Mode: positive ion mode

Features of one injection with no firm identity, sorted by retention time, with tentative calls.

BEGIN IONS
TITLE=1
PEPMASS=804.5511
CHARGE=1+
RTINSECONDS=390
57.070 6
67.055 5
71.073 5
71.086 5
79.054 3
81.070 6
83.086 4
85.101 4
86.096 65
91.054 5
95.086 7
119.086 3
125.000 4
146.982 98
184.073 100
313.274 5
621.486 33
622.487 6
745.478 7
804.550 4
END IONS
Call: Ion formula probably C44H80NNaO8P+. Likely class: Glycerophospholipids. Confidence 0.88.
Fragment ions: 804.550 C44H80NNaO8P+ (precursor); 745.478 C41H71NaO8P+ (loss of C3H9N); 313.274 C19H37O3+; 146.982 C2H5NaO4P+; 95.086 C7H11+; 91.054 C7H7+; 86.096 C5H12N+; 81.070 C6H9+; 71.086 C5H11+; 67.055 C5H7+; 57.070 C4H9+

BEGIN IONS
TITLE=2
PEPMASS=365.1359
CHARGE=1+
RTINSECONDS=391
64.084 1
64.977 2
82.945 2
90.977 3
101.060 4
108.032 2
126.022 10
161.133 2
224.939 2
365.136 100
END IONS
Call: Ion formula probably C20H22NaO5+. This scan alone may not settle the call.

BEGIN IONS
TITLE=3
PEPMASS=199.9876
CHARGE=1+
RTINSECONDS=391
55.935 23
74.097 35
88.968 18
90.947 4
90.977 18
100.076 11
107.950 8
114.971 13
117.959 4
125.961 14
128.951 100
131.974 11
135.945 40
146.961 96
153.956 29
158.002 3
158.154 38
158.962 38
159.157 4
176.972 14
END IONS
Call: Likely inorganic or metal-containing ion. Confidence 0.80.

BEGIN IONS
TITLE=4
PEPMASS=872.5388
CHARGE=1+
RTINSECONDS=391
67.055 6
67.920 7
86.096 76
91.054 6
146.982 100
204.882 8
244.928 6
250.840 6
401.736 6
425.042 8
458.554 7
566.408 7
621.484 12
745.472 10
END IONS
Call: Fragments with one fitting formula: 91.054 C7H7+, 86.096 C5H12N+. Commonly read as 86.096 (leucine or isoleucine immonium), though other structures fit.

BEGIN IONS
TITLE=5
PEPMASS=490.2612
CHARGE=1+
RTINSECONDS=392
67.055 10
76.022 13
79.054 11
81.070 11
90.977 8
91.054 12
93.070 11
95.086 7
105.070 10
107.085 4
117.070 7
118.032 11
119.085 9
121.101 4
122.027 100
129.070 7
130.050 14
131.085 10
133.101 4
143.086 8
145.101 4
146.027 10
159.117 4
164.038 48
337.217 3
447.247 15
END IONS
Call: Candidate ion formulas, none certain: C27H40NO5S+ 0.76. If C27H40NO5S+: assigned ions: 164.038 C5H10NO3S+, 146.027 C5H8NO2S+, 145.101 C11H13+, 143.086 C11H11+, 133.101 C10H13+, 131.085 C10H11+, 130.050 C5H8NO3+, 129.070 C10H9+, 122.027 C3H8NO2S+, 121.101 C9H13+, 119.085 C9H11+, 118.032 C4H8NOS+, 117.070 C9H9+, 105.070 C8H9+, 95.086 C7H11+, 93.070 C7H9+, 91.054 C7H7+, 81.070 C6H9+, 79.054 C6H7+, 76.022 C2H6NS+, 67.055 C5H7+.

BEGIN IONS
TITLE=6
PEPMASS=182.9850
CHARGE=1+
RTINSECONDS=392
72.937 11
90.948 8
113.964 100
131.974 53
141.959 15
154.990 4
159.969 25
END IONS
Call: Likely inorganic or metal-containing ion. Confidence 0.80.

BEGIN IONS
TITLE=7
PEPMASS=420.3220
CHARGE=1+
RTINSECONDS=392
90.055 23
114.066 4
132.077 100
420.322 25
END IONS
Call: Candidate ion formulas, none certain: C24H42N3O3+ 0.69. If right, neutral C24H41N3O3, [M+H]+. If C24H42N3O3+: fragment formulas: 132.077 C4H10N3O2+, 90.055 C3H8NO2+.

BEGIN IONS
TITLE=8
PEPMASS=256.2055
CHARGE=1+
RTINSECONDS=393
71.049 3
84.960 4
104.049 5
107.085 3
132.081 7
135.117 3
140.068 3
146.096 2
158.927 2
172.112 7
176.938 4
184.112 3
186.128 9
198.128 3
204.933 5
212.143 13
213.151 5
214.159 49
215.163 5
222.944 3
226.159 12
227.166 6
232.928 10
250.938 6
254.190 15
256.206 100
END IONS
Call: Ion formula probably C18H26N+. Confidence 0.69.
Fragment ions: 256.206 C18H26N+ (precursor); 227.166 C16H21N+•; 226.159 C16H20N+ (loss of C2H6); 214.159 C15H20N+ (loss of C3H6); 213.151 C15H19N+•; 212.143 C15H18N+ (loss of C3H8); 198.128 C14H16N+ (loss of C4H10); 186.128 C13H16N+ (loss of C5H10); 184.112 C13H14N+ (loss of C5H12); 172.112 C12H14N+ (loss of C6H12); 135.117 C10H15+; 132.081 C9H10N+; 107.085 C8H11+; 104.049 C7H6N+
Possible structures for C18H25N [M+H]+ (probability): 3,5-diethyl-1-phenyl-2-propyl-2H-pyridine, CCCC1C(CC)=CC(CC)=CN1c1ccccc1 (0.47); none of these (0.53)

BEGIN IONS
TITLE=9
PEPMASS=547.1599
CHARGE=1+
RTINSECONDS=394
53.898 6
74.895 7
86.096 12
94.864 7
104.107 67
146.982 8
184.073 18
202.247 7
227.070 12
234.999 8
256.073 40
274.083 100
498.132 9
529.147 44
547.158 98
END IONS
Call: The ion at 274.083 would be the monomer if this is a proton-bound dimer. Fragments with one fitting formula: 104.107 C5H14NO+, 86.096 C5H12N+. Commonly read as 104.107 (choline), though other structures fit.

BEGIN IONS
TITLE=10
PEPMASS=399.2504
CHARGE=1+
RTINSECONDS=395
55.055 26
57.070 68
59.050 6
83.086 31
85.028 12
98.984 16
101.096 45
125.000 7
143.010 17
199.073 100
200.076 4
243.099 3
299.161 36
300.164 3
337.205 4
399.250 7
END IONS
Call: Likely Tri(butoxyethyl)phosphate, CCCCOCCOP(=O)(OCCOCCCC)OCCOCCCC (C18H39O7P, [M+H]+). Likely class: Organic phosphoric acids and derivatives. Confidence 0.86.
Fragment ions: 399.250 C18H40O7P+ (precursor); 299.161 C12H28O6P+ (piece *OP(=O)(OCCOCCCC)OCCOCCCC); 199.073 C6H16O5P+; 143.010 C2H8O5P+; 125.000 C2H6O4P+; 101.096 C6H13O+ (piece *CCOCCCC); 98.984 H4O4P+; 85.028 C4H5O2+; 83.086 C6H11+; 59.050 C3H7O+; 57.070 C4H9+ (piece *CCCC); 55.055 C4H7+
Possible structures for C18H39O7P [M+H]+ (probability): Tri(butoxyethyl)phosphate, CCCCOCCOP(=O)(OCCOCCCC)OCCOCCCC (0.86); none of these (0.14)

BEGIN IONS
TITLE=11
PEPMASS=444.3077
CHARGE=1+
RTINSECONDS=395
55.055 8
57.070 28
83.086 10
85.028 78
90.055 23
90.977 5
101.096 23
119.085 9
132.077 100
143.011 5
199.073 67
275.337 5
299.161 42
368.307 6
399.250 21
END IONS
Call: Ion formula probably C20H47NO7P+. This scan alone may not settle the call. Confidence 0.83.
Fragment ions: 399.250 C18H40O7P+ (loss of C2H7N); 299.161 C12H28O6P+; 199.073 C6H16O5P+; 143.011 C2H8O5P+; 119.085 C9H11+; 101.096 C6H13O+; 85.028 C4H5O2+; 83.086 C6H11+; 57.070 C4H9+; 55.055 C4H7+

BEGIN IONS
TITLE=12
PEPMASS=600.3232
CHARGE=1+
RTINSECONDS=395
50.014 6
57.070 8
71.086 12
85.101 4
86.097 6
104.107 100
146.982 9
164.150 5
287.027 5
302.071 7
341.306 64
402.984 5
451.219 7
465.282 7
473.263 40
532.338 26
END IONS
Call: Fragments with one fitting formula: 104.107 C5H14NO+, 86.097 C5H12N+, 71.086 C5H11+, 57.070 C4H9+. Commonly read as 104.107 (choline), though other structures fit.

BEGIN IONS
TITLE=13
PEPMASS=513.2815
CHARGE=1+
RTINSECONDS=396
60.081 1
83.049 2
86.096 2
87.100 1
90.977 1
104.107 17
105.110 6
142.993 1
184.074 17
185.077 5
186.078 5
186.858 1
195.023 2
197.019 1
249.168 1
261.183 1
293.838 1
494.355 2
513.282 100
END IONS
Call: Fragments with one fitting formula: 104.107 C5H14NO+, 86.096 C5H12N+, 83.049 C5H7O+, 60.081 C3H10N+. Commonly read as 104.107 (choline), though other structures fit.

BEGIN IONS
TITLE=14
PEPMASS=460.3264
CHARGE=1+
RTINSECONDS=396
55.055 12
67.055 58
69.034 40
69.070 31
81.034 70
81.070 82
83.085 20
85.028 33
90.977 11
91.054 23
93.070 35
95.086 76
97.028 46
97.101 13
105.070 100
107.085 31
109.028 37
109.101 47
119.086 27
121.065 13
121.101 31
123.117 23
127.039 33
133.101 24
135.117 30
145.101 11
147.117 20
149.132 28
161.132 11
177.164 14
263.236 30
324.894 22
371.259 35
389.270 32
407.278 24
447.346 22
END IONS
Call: A weak lead: FA 18:2 ester of glucose, C24H42O7, [M+NH4]+. Confidence 0.51.
Fragment ions: 407.278 C24H39O5+ (loss of 2 H2O + NH3); 389.270 C24H37O4+ (loss of H9NO3); 371.259 C24H35O3+ (loss of H11NO4); 263.236 C18H31O+; 177.164 C13H21+; 161.132 C12H17+; 149.132 C11H17+; 147.117 C11H15+; 145.101 C11H13+; 135.117 C10H15+; 133.101 C10H13+; 127.039 C6H7O3+; 123.117 C9H15+; 121.101 C9H13+; 121.065 C8H9O+; 119.086 C9H11+; 109.101 C8H13+; 109.028 C6H5O2+; 107.085 C8H11+; 105.070 C8H9+; 97.101 C7H13+; 97.028 C5H5O2+; 95.086 C7H11+; 93.070 C7H9+; 91.054 C7H7+; 85.028 C4H5O2+; 83.085 C6H11+; 81.070 C6H9+; 81.034 C5H5O+; 69.070 C5H9+; 69.034 C4H5O+; 67.055 C5H7+; 55.055 C4H7+

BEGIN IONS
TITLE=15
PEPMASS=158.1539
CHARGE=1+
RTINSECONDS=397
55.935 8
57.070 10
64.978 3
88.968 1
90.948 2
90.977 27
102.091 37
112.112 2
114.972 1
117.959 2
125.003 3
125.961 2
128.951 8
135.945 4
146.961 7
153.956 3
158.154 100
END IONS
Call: Ion C9H20NO+, likely [M+H]+ of C9H19NO; structure open.

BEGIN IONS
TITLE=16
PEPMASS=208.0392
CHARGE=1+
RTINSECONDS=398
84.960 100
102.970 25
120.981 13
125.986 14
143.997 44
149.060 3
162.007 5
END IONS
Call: Probably not a sample metabolite as such: calcium adduct ion, CaC7H10N3O2+. Confidence 0.80.
